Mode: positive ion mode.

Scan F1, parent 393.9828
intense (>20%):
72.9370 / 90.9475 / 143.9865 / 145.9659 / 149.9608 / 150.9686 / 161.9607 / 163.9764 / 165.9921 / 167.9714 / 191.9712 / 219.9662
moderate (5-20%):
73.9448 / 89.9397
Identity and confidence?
Reads as inorganic or metal-containing ion. Retention time: 61 s.

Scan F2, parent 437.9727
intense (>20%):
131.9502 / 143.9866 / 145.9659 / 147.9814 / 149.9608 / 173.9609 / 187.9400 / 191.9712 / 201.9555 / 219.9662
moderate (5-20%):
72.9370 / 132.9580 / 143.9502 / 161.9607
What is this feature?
Reads as inorganic or metal-containing ion. Retention time: 61 s.

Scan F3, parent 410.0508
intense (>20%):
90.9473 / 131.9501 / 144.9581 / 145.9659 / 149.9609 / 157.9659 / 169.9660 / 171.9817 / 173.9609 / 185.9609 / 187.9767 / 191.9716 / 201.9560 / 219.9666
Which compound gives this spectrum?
Reads as inorganic or metal-containing ion. Retention time: 62 s.

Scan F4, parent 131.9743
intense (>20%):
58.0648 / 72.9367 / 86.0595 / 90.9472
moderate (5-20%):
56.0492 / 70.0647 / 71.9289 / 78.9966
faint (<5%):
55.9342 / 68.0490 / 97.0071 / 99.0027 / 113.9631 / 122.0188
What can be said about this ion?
Reads as inorganic or metal-containing ion. Retention time: 65 s.

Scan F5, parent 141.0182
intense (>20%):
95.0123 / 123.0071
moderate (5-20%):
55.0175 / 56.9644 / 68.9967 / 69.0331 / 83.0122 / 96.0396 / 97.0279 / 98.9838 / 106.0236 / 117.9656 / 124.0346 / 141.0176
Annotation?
C6H5O4+; most likely C6H4O4 as [M+H]+. No structure assigned. Retention time: 59 s.
Peak formulas, by exact mass: 55.0175 = C3H3O+ loss of C3H2O3 | 68.9967 = C3HO2+ loss of C3H4O2 | 69.0331 = C4H5O+ loss of C2O3 | 83.0122 = C4H3O2+ loss of C2H2O2 | 95.0123 = C5H3O2+ loss of CH2O2 | 97.0279 = C5H5O2+ loss of CO2 | 141.0176 = C6H5O4+ precursor

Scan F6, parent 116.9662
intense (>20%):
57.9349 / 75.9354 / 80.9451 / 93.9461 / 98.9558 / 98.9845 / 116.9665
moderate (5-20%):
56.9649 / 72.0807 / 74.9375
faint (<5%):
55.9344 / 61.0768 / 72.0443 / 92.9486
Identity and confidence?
Reads as inorganic or metal-containing ion. Retention time: 64 s.

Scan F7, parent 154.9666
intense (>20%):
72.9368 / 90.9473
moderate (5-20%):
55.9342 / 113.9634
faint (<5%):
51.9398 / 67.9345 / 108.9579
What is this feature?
Reads as inorganic or metal-containing ion. Retention time: 66 s.

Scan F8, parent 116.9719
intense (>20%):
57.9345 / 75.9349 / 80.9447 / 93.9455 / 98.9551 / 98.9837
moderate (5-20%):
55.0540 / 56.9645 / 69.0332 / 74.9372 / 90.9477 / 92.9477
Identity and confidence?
Reads as inorganic or metal-containing ion. Retention time: 64 s.

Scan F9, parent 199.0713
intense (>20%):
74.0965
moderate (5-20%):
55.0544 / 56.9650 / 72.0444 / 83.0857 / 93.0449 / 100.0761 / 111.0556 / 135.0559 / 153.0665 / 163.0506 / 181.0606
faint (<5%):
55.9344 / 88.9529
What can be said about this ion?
Ion formula probably C8H11N2O4+. Some main peaks are unassigned, so the spectrum may be mixed. Retention time: 58 s.

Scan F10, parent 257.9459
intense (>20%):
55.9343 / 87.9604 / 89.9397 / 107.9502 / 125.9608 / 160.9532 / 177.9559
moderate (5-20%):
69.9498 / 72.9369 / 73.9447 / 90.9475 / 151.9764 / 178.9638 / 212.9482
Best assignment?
Reads as inorganic or metal-containing ion. Retention time: 58 s.

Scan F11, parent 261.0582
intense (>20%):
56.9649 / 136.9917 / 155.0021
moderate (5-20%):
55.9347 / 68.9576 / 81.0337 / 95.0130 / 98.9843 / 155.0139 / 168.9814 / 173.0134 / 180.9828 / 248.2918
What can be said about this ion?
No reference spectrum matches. No formula scored well. Small ions: 95.0130 C5H3O2+, 81.0337 C5H5O+. Retention time: 58 s.

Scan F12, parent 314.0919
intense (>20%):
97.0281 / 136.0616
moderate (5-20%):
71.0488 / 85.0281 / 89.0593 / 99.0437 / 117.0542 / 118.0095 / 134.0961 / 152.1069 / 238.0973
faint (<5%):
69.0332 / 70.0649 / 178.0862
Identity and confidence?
[M+H]+ of C11H15N5O4S; a weak lead is 5'-Deoxy-5'-(methylsulfinyl)adenosine, C[S+]([O-])CC1OC(n2cnc3c(N)ncnc32)C(O)C1O or something close to it. Retention time: 60 s.
Ranked candidates for C11H15N5O4S [M+H]+: 5'-Deoxy-5'-(methylsulfinyl)adenosine, C[S+]([O-])CC1OC(n2cnc3c(N)ncnc32)C(O)C1O (18%) | something else (82%)
Peak formulas, by exact mass: 69.0332 = C4H5O+ | 70.0649 = C4H8N+ | 71.0488 = C4H7O+ | 85.0281 = C4H5O2+ | 89.0593 = C4H9O2+ | 97.0281 = C5H5O2+ | 99.0437 = C5H7O2+ | 117.0542 = C5H9O3+ | 134.0961 = C9H12N+ | 136.0616 = C5H6N5+ | 152.1069 = C9H14NO+

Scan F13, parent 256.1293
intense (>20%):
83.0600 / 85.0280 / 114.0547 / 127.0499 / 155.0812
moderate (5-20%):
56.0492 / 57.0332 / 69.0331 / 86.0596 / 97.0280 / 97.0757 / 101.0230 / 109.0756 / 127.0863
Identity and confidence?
C11H18N3O4+; most likely C11H17N3O4 as [M+H]+. No structure assigned. Retention time: 60 s.
Peak formulas, by exact mass: 56.0492 = C3H6N+ | 57.0332 = C3H5O+ | 69.0331 = C4H5O+ | 83.0600 = C4H7N2+ | 85.0280 = C4H5O2+ | 86.0596 = C4H8NO+ | 97.0280 = C5H5O2+ | 97.0757 = C5H9N2+ | 101.0230 = C4H5O3+ | 109.0756 = C6H9N2+ | 114.0547 = C5H8NO2+ | 127.0499 = C5H7N2O2+ | 127.0863 = C6H11N2O+ | 155.0812 = C7H11N2O2+

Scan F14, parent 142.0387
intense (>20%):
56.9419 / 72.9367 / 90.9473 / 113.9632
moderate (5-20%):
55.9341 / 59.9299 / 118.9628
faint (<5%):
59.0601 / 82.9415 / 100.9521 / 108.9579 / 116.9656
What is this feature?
Reads as inorganic or metal-containing ion. Retention time: 66 s.

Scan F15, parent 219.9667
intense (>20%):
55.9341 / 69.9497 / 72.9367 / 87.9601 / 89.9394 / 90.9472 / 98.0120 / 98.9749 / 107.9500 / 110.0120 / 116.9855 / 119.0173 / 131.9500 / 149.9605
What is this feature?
Reads as inorganic or metal-containing ion. Retention time: 60 s.

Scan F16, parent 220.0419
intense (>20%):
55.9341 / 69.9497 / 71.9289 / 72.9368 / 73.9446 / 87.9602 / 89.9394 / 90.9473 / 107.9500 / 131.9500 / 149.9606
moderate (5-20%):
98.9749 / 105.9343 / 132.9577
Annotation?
Reads as inorganic or metal-containing ion. Retention time: 63 s.

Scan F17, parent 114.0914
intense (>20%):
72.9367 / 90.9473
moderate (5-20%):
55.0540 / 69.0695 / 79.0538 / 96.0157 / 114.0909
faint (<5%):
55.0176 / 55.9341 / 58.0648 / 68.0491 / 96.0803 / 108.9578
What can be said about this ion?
The ion is C6H12NO+. Some main peaks are unassigned, so the spectrum may be mixed. Retention time: 57 s.

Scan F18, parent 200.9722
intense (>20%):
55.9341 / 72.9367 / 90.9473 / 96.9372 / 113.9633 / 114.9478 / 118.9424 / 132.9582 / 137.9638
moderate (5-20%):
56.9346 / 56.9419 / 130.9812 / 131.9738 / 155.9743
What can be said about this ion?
Reads as inorganic or metal-containing ion. Retention time: 64 s.

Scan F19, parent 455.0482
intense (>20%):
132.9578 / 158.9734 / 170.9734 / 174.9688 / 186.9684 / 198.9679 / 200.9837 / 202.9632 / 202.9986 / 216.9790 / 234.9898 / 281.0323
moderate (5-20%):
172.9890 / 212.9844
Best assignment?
Reads as inorganic or metal-containing ion. Retention time: 62 s.

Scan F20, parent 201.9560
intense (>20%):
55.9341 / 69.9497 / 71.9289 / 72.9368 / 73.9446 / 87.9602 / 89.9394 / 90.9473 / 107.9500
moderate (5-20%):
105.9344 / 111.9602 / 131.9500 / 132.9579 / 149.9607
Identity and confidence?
Reads as inorganic or metal-containing ion. Retention time: 61 s.

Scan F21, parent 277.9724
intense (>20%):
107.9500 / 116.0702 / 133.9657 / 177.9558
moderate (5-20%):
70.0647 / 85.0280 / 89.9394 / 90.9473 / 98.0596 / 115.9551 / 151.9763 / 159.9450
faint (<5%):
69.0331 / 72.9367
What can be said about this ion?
Reads as inorganic or metal-containing ion. Retention time: 56 s.

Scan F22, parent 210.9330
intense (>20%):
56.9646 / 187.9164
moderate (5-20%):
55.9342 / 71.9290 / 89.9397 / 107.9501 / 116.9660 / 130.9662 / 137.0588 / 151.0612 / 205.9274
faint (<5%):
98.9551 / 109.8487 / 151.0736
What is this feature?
Reads as inorganic or metal-containing ion. Retention time: 66 s.

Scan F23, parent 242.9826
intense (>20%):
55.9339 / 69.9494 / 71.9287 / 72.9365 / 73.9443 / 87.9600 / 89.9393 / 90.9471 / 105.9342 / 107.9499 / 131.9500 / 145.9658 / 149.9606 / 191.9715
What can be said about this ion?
Reads as inorganic or metal-containing ion. Retention time: 59 s.

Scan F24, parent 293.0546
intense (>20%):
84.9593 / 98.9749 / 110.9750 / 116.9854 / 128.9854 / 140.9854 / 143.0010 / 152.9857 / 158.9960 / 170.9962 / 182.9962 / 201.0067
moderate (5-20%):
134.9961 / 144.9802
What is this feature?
Reads as calcium adduct ion (CaC9H17O8+). Retention time: 63 s.

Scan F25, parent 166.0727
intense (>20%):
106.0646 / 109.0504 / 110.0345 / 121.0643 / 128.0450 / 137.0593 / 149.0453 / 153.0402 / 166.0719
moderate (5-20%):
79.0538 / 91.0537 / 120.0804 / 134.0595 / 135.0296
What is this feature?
C6H8N5O+; most likely C6H7N5O as [M+H]+. No structure assigned. Retention time: 57 s.

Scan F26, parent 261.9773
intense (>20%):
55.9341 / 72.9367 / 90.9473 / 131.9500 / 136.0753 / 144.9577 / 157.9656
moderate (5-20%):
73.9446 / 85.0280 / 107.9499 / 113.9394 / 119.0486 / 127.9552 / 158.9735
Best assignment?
Reads as inorganic or metal-containing ion. Retention time: 63 s.

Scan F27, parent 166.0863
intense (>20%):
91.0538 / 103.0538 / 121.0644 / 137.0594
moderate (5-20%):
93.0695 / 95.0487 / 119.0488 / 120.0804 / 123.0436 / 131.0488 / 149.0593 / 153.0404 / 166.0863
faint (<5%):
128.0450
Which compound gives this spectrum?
Tentatively Norsalsolinol, Oc1cc2c(cc1O)CNCC2 (C9H11NO2, [M+H]+). Likely class: Tetrahydroisoquinolines. Retention time: 56 s.
Ranked candidates for C9H11NO2 [M+H]+: Norsalsolinol, Oc1cc2c(cc1O)CNCC2 (61%) | 5-methyl-2,3-dihydro-1H-isoindole-4,6-diol, Cc1c(O)cc2c(c1O)CNC2 (7%) | 3-(azetidin-3-yl)benzene-1,2-diol, Oc1cccc(C2CNC2)c1O (7%) | 1,2,3,4-tetrahydroisoquinoline-7,8-diol, Oc1ccc2c(c1O)CNCC2 (4%) | something else (21%)
Peak formulas, by exact mass: 91.0538 = C7H7+ loss of C2H5NO2 | 93.0695 = C7H9+ loss of C2H3NO2 | 95.0487 = C6H7O+ loss of C3H5NO | 103.0538 = C8H7+ loss of CH5NO2 | 119.0488 = C8H7O+ loss of CH5NO | 120.0804 = C8H10N+ loss of CH2O2 | 121.0644 = C8H9O+ loss of CH3NO | 123.0436 = C7H7O2+ loss of C2H5N | 131.0488 = C9H7O+ loss of H2O + NH3 | 137.0594 = C8H9O2+ loss of CH3N | 149.0593 = C9H9O2+ loss of NH3 | 166.0863 = C9H12NO2+ precursor

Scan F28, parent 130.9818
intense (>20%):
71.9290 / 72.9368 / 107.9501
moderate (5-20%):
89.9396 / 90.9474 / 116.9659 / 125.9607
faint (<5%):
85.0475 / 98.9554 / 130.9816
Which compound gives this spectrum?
Reads as inorganic or metal-containing ion. Retention time: 64 s.

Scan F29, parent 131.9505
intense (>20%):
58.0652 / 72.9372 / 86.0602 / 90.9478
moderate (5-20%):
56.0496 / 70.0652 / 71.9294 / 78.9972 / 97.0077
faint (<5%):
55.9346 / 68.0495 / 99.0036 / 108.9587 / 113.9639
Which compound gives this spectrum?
Reads as iron adduct ion (FeC2H4O3+). Retention time: 65 s.

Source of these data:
Sample origin: Piper arboreum
This injection: method: Orbitrap ID-X, LC-MS/MS
Data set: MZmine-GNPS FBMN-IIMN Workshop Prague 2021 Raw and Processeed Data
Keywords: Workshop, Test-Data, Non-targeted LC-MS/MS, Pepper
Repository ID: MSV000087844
